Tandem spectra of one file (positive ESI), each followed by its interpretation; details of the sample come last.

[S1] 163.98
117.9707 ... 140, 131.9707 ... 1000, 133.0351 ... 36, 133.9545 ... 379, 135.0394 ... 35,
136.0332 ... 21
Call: Reads as inorganic or metal-containing ion. This scan alone may not settle the call. Estimated probability 0.78. RT 886 s.

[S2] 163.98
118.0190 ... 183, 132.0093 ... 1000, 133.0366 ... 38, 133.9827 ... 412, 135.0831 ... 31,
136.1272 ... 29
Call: Probably not a sample metabolite as such: chromium adduct ion, CrC5H6NO2+. This scan alone may not settle the call. Estimated probability 0.69. RT 894 s.

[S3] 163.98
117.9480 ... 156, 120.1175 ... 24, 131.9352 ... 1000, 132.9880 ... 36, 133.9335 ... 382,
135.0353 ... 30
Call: Reads as inorganic or metal-containing ion. This scan alone may not settle the call. Estimated probability 0.78. RT 884 s.

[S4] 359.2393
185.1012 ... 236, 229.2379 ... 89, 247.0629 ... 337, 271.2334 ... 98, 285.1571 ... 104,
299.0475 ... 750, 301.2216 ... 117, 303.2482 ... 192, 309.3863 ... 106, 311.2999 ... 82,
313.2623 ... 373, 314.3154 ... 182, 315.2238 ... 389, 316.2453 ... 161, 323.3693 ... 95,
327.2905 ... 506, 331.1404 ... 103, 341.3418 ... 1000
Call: Reads as siloxane background ion. This scan alone may not settle the call. Estimated probability 0.92. RT 709 s.

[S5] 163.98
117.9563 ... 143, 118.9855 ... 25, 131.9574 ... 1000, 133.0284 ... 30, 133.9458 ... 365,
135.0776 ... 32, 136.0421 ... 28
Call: Reads as inorganic or metal-containing ion. This scan alone may not settle the call. Estimated probability 0.78. RT 893 s.

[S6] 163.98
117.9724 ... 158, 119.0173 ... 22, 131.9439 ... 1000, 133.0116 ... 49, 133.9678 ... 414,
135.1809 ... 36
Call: Reads as inorganic or metal-containing ion. This scan alone may not settle the call. Estimated probability 0.78. RT 892 s.

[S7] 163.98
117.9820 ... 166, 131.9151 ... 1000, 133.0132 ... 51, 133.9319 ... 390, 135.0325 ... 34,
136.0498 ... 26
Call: Reads as inorganic or metal-containing ion. This scan alone may not settle the call. Estimated probability 0.78. RT 888 s.

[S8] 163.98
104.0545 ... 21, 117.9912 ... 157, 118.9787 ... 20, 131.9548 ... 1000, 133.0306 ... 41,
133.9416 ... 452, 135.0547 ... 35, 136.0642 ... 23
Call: Reads as inorganic or metal-containing ion. This scan alone may not settle the call. Estimated probability 0.78. RT 902 s.

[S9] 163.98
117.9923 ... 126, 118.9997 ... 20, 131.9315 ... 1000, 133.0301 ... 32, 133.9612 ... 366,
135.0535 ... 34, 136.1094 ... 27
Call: Reads as inorganic or metal-containing ion. This scan alone may not settle the call. Estimated probability 0.78. RT 897 s.

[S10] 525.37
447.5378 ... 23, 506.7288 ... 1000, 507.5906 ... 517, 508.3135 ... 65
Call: Ion formula probably C26H55NO7P+. What was isolated is the M+1 isotope of that ion. RT 767 s.

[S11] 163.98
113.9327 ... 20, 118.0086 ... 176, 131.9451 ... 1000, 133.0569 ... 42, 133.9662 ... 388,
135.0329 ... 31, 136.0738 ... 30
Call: Reads as inorganic or metal-containing ion. This scan alone may not settle the call. Estimated probability 0.78. RT 898 s.

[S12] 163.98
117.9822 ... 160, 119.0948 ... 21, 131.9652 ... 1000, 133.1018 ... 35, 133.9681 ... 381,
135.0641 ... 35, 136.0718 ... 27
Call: Reads as inorganic or metal-containing ion. This scan alone may not settle the call. Estimated probability 0.78. RT 896 s.

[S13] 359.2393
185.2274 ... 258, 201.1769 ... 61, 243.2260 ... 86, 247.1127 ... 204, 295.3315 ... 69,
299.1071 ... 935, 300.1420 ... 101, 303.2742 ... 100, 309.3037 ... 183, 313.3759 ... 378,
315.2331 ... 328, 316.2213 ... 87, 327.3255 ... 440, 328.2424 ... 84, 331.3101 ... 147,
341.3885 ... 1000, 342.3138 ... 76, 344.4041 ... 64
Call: Reads as siloxane background ion. This scan alone may not settle the call. Estimated probability 0.93. RT 711 s.

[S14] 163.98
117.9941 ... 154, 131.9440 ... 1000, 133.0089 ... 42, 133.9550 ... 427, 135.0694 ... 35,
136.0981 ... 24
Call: Reads as inorganic or metal-containing ion. This scan alone may not settle the call. Estimated probability 0.78. RT 903 s.

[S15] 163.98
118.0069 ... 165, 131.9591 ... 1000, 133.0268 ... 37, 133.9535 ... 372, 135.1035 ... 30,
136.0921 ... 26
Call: Reads as inorganic or metal-containing ion. This scan alone may not settle the call. Estimated probability 0.78. RT 899 s.

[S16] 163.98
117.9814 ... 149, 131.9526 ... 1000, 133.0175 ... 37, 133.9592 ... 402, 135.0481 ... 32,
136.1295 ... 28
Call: Reads as inorganic or metal-containing ion. This scan alone may not settle the call. Estimated probability 0.78. RT 901 s.

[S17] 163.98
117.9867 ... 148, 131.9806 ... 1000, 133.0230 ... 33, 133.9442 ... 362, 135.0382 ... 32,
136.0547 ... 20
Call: Reads as inorganic or metal-containing ion. Estimated probability 0.80. RT 900 s.

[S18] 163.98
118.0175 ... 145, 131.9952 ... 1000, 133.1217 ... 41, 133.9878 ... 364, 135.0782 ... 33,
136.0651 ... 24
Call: Reads as inorganic or metal-containing ion. This scan alone may not settle the call. Estimated probability 0.78. RT 889 s.

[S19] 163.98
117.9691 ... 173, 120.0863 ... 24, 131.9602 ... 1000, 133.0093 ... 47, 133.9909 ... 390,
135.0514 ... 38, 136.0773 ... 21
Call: Reads as inorganic or metal-containing ion. This scan alone may not settle the call. Estimated probability 0.78. RT 885 s.

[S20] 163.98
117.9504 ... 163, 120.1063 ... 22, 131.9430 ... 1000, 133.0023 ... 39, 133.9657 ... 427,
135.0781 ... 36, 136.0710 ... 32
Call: Reads as inorganic or metal-containing ion. This scan alone may not settle the call. Estimated probability 0.78. RT 887 s.

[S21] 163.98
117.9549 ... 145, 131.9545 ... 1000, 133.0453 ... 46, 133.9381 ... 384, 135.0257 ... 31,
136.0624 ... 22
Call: Reads as inorganic or metal-containing ion. This scan alone may not settle the call. Estimated probability 0.78. RT 898 s.

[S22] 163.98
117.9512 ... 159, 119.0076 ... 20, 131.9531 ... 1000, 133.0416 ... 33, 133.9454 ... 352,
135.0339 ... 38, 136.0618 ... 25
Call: Reads as inorganic or metal-containing ion. This scan alone may not settle the call. Estimated probability 0.78. RT 891 s.

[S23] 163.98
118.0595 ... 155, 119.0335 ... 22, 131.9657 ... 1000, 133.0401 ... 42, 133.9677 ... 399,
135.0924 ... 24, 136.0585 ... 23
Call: Reads as inorganic or metal-containing ion. This scan alone may not settle the call. Estimated probability 0.78. RT 890 s.

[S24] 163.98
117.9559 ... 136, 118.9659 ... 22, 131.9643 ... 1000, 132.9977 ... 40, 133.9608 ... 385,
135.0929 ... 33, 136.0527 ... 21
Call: Reads as inorganic or metal-containing ion. This scan alone may not settle the call. Estimated probability 0.78. RT 895 s.

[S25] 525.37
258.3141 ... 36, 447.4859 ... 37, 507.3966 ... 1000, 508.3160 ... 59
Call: Ion formula probably C26H55NO7P+. What was isolated is the M+1 isotope of that ion. RT 769 s.

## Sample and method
Source: Homo sapiens
Mass spectrometer: LTQ Orbitrap Velos (Thermo Scientific)
Preparation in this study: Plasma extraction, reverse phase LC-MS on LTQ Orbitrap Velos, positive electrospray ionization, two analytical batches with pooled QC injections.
Material: maternal plasma
Dataset: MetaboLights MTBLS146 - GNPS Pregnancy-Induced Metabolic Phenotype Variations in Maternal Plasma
